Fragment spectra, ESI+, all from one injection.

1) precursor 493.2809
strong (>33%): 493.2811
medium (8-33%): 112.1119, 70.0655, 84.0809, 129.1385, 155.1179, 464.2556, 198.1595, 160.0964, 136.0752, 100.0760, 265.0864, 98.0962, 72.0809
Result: [M+H]+ of C28H36N4O4; a weak lead is O=C1C2c3cc(ccc3OC2c2ccc(O)cc2)C2CC(O)=NCCCN1CCCCNCCCN2 or something close to it. RT = 1.4 min.
Candidates for C28H36N4O4 [M+H]+, with the chance of each: O=C1C2c3cc(ccc3OC2c2ccc(O)cc2)C2CC(O)=NCCCN1CCCCNCCCN2, p=41%; O=C1CC2NCCCNCCCCN(CCCN1)C(=O)C=Cc1ccc(O)c(c1)Oc1ccc2cc1, p=9%; O=C1CC2NCCCNCCCCN(CCCN1)C(=O)C1c3c(cccc32)OC1c1ccc(O)cc1, p=6%; not listed, p=44%
Assigned peaks: 493.2811 precursor; 464.2556 C27H34N3O4+ (loss of CH3N); 265.0864 C17H13O3+; 198.1595 C10H20N3O+; 160.0964 C7H14NO3+; 155.1179 C8H15N2O+; 136.0752 C8H10NO+; 129.1385 C7H17N2+; 112.1119 C7H14N+; 100.0760 C5H10NO+; 98.0962 C6H12N+; 84.0809 C5H10N+; 72.0809 C4H10N+; 70.0655 C4H8N+

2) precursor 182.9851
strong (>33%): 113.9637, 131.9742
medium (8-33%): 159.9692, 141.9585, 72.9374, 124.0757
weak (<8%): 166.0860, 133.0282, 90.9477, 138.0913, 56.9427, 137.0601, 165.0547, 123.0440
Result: Reads as inorganic or metal-containing ion. RT = 1.4 min

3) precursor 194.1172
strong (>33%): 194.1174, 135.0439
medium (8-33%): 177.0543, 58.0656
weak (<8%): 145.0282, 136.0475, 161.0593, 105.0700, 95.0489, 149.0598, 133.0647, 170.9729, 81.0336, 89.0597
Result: Ion formula probably C11H16NO2+. RT = 1.4 min.
Candidates for C11H16NO2 [M]+, with the chance of each: (4-carboxyphenyl)methyl-trimethylazanium, C[N+](C)(C)Cc1ccc(C(=O)O)cc1, p=16%; not listed, p=84%
Assigned peaks: 194.1174 precursor; 149.0598 C9H9O2+ (loss of C2H7N); 135.0439 C8H7O2+ (loss of C3H9N); 133.0647 C9H9O+ (loss of C2H7NO); 105.0700 C8H9+ (loss of C3H7NO2); 95.0489 C6H7O+ (loss of C5H9NO); 81.0336 C5H5O+; 58.0656 C3H8N+

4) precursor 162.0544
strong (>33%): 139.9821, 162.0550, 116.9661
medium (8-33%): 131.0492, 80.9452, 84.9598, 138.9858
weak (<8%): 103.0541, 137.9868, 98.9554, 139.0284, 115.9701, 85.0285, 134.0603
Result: Ion formula probably C9H8NO2+. Much of the strong signal is not assigned to this ion. RT = 1.4 min

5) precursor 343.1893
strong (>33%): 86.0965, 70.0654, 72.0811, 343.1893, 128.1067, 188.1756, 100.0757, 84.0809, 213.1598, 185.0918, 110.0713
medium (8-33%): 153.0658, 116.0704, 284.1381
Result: Ion formula probably C17H23N6O2+. This spectrum alone may not be enough to confirm it. RT = 1.5 min.
Candidates for C17H22N6O2 [M+H]+, with the chance of each: NC(N)=NCCCC1NC(=O)C(Cc2c[nH]c3ccccc23)NC1=O, p=22%; not listed, p=78%
Assigned peaks: 343.1893 precursor; 153.0658 C7H9N2O2+; 128.1067 C7H14NO+; 116.0704 C5H10NO2+; 110.0713 C5H8N3+; 100.0757 C5H10NO+; 86.0965 C5H12N+; 84.0809 C5H10N+; 72.0811 C4H10N+; 70.0654 C4H8N+

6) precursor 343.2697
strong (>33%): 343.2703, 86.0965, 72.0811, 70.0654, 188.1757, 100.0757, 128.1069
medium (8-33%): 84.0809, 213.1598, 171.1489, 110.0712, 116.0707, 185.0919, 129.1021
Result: C17H35N4O3+; most likely C17H34N4O3 as [M+H]+. No structure assigned. RT = 1.5 min.
Assigned peaks: 343.2703 precursor; 213.1598 C11H21N2O2+; 188.1757 C9H22N3O+; 185.0919 C8H13N2O3+; 171.1489 C9H19N2O+; 129.1021 C6H13N2O+; 128.1069 C7H14NO+; 116.0707 C5H10NO2+; 110.0712 C5H8N3+; 100.0757 C5H10NO+; 86.0965 C5H12N+; 84.0809 C5H10N+; 72.0811 C4H10N+; 70.0654 C4H8N+

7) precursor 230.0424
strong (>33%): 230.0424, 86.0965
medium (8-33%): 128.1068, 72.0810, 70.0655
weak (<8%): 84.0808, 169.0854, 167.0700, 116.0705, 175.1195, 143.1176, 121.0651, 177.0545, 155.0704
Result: Ion formula C10H9NNaO4+; adduct and structure open. This ion alone may not settle the call. RT = 1.5 min

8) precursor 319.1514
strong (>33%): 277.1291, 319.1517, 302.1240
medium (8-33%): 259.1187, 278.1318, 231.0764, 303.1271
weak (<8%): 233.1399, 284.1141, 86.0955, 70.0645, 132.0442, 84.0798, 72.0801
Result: Ion formula probably C14H19N6O3+. This scan alone may not settle the call. RT = 1.6 min.
Assigned peaks: 319.1517 precursor; 302.1240 C14H16N5O3+ (loss of NH3); 284.1141 C14H14N5O2+ (loss of H2O + NH3); 277.1291 C13H17N4O3+ (loss of CH2N2); 259.1187 C13H15N4O2+ (loss of CH4N2O); 233.1399 C12H17N4O+ (loss of C2H2N2O2); 231.0764 C12H11N2O3+ (loss of C2H8N4)

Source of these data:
Sample origin: Mus musculus
Mass spectrometer: Q Exactive
Study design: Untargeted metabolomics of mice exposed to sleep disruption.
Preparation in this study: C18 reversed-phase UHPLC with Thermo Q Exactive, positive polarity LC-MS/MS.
Treatment: sleep disruption (group not specified)
Strain: C57BL/6N
Method: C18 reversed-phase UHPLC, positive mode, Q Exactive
Title: ONR MouseStudy
